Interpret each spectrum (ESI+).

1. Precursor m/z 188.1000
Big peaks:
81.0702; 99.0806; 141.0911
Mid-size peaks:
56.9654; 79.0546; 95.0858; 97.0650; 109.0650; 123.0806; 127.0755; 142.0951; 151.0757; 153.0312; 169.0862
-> C9H15O4+; most likely C9H14O4 as [M+H]+. No structure assigned. What was isolated is the M+1 isotope of that ion. Confidence 0.91. RT = 45 s

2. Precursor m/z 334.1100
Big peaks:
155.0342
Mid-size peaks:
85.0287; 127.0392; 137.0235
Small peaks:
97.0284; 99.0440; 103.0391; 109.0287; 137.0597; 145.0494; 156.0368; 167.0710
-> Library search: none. Formula candidates: C17H20NO4S+ (score 0.37, explains 86%); C11H21NNaO9+ (score 0.15, explains 85%). By mass alone: 103.0391 C4H7O3+, 85.0287 C4H5O2+. RT = 52 s

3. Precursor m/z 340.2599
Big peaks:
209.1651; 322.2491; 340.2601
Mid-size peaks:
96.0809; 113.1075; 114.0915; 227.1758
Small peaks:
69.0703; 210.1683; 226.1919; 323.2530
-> [M+H]+ of C18H33N3O3, probably O=C1CCCCCNC(=O)CCCCCNC(=O)CCCCCN1. Class: Lactams. Confidence 0.75. RT = 117 s.
Annotated peaks: 69.0703 = C5H9+; 96.0809 = C6H10N+; 113.1075 = C6H13N2+; 114.0915 = C6H12NO+; 209.1651 = C12H21N2O+ loss of C6H13NO2; 226.1919 = C12H24N3O+ loss of C6H10O2; 227.1758 = C12H23N2O2+ loss of C6H11NO; 322.2491 = C18H32N3O2+ loss of H2O; 340.2601 = C18H34N3O3+ (precursor)
Ranked candidates for C18H33N3O3 [M+H]+: O=C1CCCCCNC(=O)CCCCCNC(=O)CCCCCN1 75%; not listed 25%

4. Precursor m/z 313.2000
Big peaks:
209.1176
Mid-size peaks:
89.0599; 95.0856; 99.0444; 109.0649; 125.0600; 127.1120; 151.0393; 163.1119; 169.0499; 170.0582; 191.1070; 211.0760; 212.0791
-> C17H29O5+; most likely C17H28O5 as [M+H]+. No structure assigned. A better scan would help confirm this. Confidence 0.86. RT = 128 s.
Annotated peaks: 95.0856 = C7H11+; 99.0444 = C5H7O2+; 109.0649 = C7H9O+; 125.0600 = C7H9O2+ loss of C10H20O3; 127.1120 = C8H15O+ loss of C9H14O4; 151.0393 = C8H7O3+ loss of C9H22O2; 163.1119 = C11H15O+ loss of C6H14O4; 169.0499 = C8H9O4+ loss of C9H20O; 170.0582 = C8H10O4+•; 209.1176 = C12H17O3+ loss of C5H12O2
Ranked candidates for C17H28O5 [M+H]+: CCC1OC(=O)C(C)C(O)C(C)CC(C)C(=O)C=C(C)C1O 6%; Methynolide, CCC1OC(=O)C(C)C(O)C(C)CC(C)C(=O)C=CC1(C)O 4%; not listed 90%

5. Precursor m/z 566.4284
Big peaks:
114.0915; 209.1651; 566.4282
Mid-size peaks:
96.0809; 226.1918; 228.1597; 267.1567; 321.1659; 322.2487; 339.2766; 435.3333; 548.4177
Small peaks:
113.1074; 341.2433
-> [M+H]+ of C30H55N5O5; best candidate, uncertain: O=C1CCCCCNC(=O)CCCCCNC(=O)CCCCCNC(=O)CCCCCNC(=O)CCCCCN1. Confidence 0.57. RT = 152 s.
Annotated peaks: 96.0809 = C6H10N+; 113.1074 = C6H13N2+; 114.0915 = C6H12NO+; 209.1651 = C12H21N2O+; 226.1918 = C12H24N3O+; 228.1597 = C12H22NO3+; 267.1567 = C13H21N3O3+•; 322.2487 = C18H32N3O2+; 339.2766 = C18H35N4O2+; 341.2433 = C18H33N2O4+; 435.3333 = C24H43N4O3+ loss of C6H13NO2; 548.4177 = C30H54N5O4+ loss of H2O; 566.4282 = C30H56N5O5+ (precursor)
Ranked candidates for C30H55N5O5 [M+H]+: O=C1CCCCCNC(=O)CCCCCNC(=O)CCCCCNC(=O)CCCCCNC(=O)CCCCCN1 57%; not listed 43%

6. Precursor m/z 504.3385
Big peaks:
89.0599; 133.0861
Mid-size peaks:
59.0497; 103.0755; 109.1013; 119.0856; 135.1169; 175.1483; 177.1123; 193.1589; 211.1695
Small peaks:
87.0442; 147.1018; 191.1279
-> C22H50NO11+; most likely C22H46O11 as [M+NH4]+. No structure assigned. Class: Organooxygen compounds. A better scan would help confirm this. Confidence 0.91. RT = 154 s.
Annotated peaks: 59.0497 = C3H7O+; 87.0442 = C4H7O2+; 89.0599 = C4H9O2+; 103.0755 = C5H11O2+; 109.1013 = C8H13+; 119.0856 = C9H11+; 133.0861 = C6H13O3+; 135.1169 = C10H15+; 147.1018 = C7H15O3+; 175.1483 = C13H19+; 177.1123 = C8H17O4+; 191.1279 = C9H19O4+; 193.1589 = C13H21O+; 211.1695 = C13H23O2+
Ranked candidates for C22H46O11 [M+NH4]+: CC(O)COC(C)COCCOCCOCCOCCOCCOCCOCCOCCO (in silico) 7%; COCCOCCOCCOCCOCCOCCOCCOCCOCCOCCOC 7%; COCCOCCOCCOCCOCCOCCOCCOCCOCCOCCCO 3%; not listed 83%

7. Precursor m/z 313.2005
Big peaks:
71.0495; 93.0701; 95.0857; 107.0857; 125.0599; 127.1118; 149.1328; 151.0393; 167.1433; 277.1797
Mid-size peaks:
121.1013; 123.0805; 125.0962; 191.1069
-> C17H29O5+; most likely C17H28O5 as [M+H]+. No structure assigned. Confidence 0.79. RT = 178 s.
Annotated peaks: 71.0495 = C4H7O+; 93.0701 = C7H9+; 95.0857 = C7H11+; 107.0857 = C8H11+; 125.0599 = C7H9O2+ loss of C10H20O3; 127.1118 = C8H15O+ loss of C9H14O4; 149.1328 = C11H17+ loss of C6H12O5; 151.0393 = C8H7O3+ loss of C9H22O2; 167.1433 = C11H19O+ loss of C6H10O4; 277.1797 = C17H25O3+ loss of 2 H2O

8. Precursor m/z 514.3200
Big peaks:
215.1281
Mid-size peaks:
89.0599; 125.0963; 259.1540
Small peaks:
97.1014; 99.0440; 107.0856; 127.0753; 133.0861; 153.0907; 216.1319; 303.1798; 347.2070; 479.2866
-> C23H48NO11+; most likely C23H44O11 as [M+NH4]+. No structure assigned. Confidence 0.77. RT = 203 s.
Annotated peaks: 89.0599 = C4H9O2+; 97.1014 = C7H13+; 99.0440 = C5H7O2+; 107.0856 = C8H11+; 127.0753 = C7H11O2+; 133.0861 = C6H13O3+; 153.0907 = C9H13O2+; 215.1281 = C11H19O4+; 259.1540 = C13H23O5+; 479.2866 = C23H43O10+ loss of H2O + NH3

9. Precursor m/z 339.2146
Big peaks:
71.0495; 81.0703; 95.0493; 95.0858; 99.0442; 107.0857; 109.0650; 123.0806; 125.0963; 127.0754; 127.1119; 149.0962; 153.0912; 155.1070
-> Ion formula probably C19H31O5+. Another ion of the same compound would help confirm this. Confidence 0.82. RT = 205 s.
Annotated peaks: 71.0495 = C4H7O+; 81.0703 = C6H9+; 95.0493 = C6H7O+; 95.0858 = C7H11+; 99.0442 = C5H7O2+; 107.0857 = C8H11+; 109.0650 = C7H9O+; 127.0754 = C7H11O2+; 127.1119 = C8H15O+; 149.0962 = C10H13O+ loss of C9H18O4; 153.0912 = C9H13O2+ loss of C10H18O3; 155.1070 = C9H15O2+ loss of C10H16O3

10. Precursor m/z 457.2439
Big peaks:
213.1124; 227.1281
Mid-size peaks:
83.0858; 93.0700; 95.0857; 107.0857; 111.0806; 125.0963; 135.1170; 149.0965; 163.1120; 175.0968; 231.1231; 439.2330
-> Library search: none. Formula candidates: C23H37O9+ (score 0.81, explains 100%); C24H33N4O5+ (score 0.11, explains 100%). The first would be C23H36O9 as [M+H]+. Assuming C23H37O9+: assigned ions: 439.2330 C23H35O8+, 231.1231 C11H19O5+, 227.1281 C12H19O4+, 213.1124 C11H17O4+, 175.0968 C8H15O4+, 163.1120 C11H15O+, 149.0965 C10H13O+, 135.1170 C10H15+, 111.0806 C7H11O+, 107.0857 C8H11+, 95.0857 C7H11+, 93.0700 C7H9+, 83.0858 C6H11+. Neutral losses: H2O to 439.2330. RT = 252 s

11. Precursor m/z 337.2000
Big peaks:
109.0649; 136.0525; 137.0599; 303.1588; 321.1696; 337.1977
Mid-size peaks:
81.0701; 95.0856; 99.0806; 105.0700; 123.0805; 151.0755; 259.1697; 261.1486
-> Ion formula probably C19H29O5+. Confidence 0.57. RT = 281 s.
Annotated peaks: 81.0701 = C6H9+; 95.0856 = C7H11+; 99.0806 = C6H11O+; 105.0700 = C8H9+; 109.0649 = C7H9O+; 136.0525 = C8H8O2+•; 137.0599 = C8H9O2+; 151.0755 = C9H11O2+ loss of C10H18O3; 259.1697 = C17H23O2+ loss of C2H6O3; 261.1486 = C16H21O3+ loss of C3H8O2; 303.1588 = C18H23O4+ loss of CH6O; 321.1696 = C18H25O5+ loss of CH4; 337.1977 = C19H29O5+ (precursor)

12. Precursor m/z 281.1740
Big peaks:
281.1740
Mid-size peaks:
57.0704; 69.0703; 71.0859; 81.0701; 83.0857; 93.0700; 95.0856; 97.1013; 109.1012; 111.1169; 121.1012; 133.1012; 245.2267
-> Ion formula probably C14H26NaO4+. Confidence 0.76. RT = 314 s.
Annotated peaks: 57.0704 = C4H9+; 69.0703 = C5H9+; 71.0859 = C5H11+; 81.0701 = C6H9+; 83.0857 = C6H11+ loss of C8H15NaO4; 93.0700 = C7H9+ loss of C7H17NaO4; 95.0856 = C7H11+ loss of C7H15NaO4; 97.1013 = C7H13+ loss of C7H13NaO4; 109.1012 = C8H13+ loss of C6H13NaO4; 111.1169 = C8H15+ loss of C6H11NaO4; 133.1012 = C10H13+ loss of C4H13NaO4; 281.1740 = C14H26NaO4+ (precursor)

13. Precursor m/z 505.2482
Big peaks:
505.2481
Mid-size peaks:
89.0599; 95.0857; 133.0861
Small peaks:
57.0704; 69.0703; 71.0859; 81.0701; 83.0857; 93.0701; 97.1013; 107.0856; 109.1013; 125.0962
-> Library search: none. Formula candidates: C24H43O7P2+ (score 0.31, explains 100%); C20H41O14+ (score 0.10, explains 100%). By mass alone: 109.1013 C8H13+, 107.0856 C8H11+, 97.1013 C7H13+, 95.0857 C7H11+, 93.0701 C7H9+, 89.0599 C4H9O2+, 83.0857 C6H11+, 81.0701 C6H9+, 71.0859 C5H11+, 69.0703 C5H9+, 57.0704 C4H9+. Possible markers: 89.0599 (polyethylene glycol unit). RT = 316 s

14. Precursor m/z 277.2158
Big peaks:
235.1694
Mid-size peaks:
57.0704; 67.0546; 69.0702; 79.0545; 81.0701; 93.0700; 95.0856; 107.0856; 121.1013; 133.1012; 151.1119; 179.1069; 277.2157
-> Ion formula probably C16H30NaO2+. Another ion of the same compound would help confirm this. Confidence 0.87. RT = 317 s.
Annotated peaks: 57.0704 = C4H9+; 67.0546 = C5H7+; 69.0702 = C5H9+; 79.0545 = C6H7+ loss of C10H23NaO2; 81.0701 = C6H9+ loss of C10H21NaO2; 93.0700 = C7H9+ loss of C9H21NaO2; 95.0856 = C7H11+ loss of C9H19NaO2; 107.0856 = C8H11+ loss of C8H19NaO2; 133.1012 = C10H13+ loss of C6H17NaO2; 151.1119 = C10H15O+ loss of C6H15NaO; 277.2157 = C16H30NaO2+ (precursor)

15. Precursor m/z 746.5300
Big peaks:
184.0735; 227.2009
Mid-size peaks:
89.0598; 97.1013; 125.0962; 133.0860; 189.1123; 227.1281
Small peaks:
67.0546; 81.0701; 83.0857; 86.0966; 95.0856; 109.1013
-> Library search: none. Formula candidates: C40H77NO9P+ (score 0.17, explains 97%). By mass alone: 109.1013 C8H13+, 97.1013 C7H13+, 95.0856 C7H11+, 89.0598 C4H9O2+, 86.0966 C5H12N+, 83.0857 C6H11+, 81.0701 C6H9+, 67.0546 C5H7+. Possible markers: 89.0598 (polyethylene glycol unit). RT = 319 s

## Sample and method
Sample origin: Homo sapiens
MS platform: Q Exactive
This injection: clinical group: healthy; method: C18 positive ESI, Q Exactive; material: nasal cavity; extract: ethanol-water (9:1)
Project: Amerindians UrbanizationGradient
